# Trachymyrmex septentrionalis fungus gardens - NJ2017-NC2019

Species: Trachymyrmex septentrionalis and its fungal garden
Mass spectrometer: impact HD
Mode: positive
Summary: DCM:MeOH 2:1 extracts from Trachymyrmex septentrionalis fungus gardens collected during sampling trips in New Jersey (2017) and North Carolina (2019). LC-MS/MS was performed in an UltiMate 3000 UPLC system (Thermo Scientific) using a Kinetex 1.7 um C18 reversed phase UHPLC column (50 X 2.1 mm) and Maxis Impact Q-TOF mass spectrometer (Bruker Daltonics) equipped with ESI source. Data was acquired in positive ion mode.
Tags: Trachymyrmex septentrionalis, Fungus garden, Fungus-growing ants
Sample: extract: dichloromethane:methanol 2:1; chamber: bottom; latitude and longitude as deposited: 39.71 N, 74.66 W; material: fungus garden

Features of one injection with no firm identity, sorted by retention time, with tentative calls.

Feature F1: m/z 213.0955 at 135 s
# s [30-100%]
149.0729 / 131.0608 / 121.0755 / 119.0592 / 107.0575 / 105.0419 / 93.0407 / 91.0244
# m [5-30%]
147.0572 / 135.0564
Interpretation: Unassigned.

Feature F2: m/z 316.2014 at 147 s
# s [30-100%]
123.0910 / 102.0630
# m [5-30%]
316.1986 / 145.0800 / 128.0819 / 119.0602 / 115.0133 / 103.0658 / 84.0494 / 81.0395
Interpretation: Fragments with one fitting formula: 128.0819 C5H10N3O+, 119.0602 C7H7N2+.

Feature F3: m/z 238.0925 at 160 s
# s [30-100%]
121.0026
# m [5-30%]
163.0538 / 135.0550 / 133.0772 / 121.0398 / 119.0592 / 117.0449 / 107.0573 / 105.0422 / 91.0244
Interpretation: Fragments with one fitting formula: 135.0550 C7H7N2O+.

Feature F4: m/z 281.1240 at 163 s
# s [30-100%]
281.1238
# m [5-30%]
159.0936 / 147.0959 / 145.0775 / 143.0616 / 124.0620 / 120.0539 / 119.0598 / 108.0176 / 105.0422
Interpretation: Unassigned.

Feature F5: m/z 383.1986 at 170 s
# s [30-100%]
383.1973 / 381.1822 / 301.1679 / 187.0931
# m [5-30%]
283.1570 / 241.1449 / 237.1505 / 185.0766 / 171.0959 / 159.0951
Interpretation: Ion formula probably C22H27N2O4+.

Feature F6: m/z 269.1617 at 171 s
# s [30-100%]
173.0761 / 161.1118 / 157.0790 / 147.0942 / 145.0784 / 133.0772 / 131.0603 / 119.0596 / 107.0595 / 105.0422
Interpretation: Fragments with one fitting formula: 131.0603 C8H7N2+.

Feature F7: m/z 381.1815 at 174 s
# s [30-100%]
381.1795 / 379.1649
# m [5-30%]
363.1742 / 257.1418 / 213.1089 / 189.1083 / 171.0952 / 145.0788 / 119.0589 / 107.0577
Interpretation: C22H25N2O4+; most likely C22H24N2O4 as [M+H]+. No structure assigned.

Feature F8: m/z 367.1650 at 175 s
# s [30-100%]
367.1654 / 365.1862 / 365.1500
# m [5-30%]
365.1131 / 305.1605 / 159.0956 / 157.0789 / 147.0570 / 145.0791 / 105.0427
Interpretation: Ion formula probably C21H23N2O4+. A better scan would help confirm this.
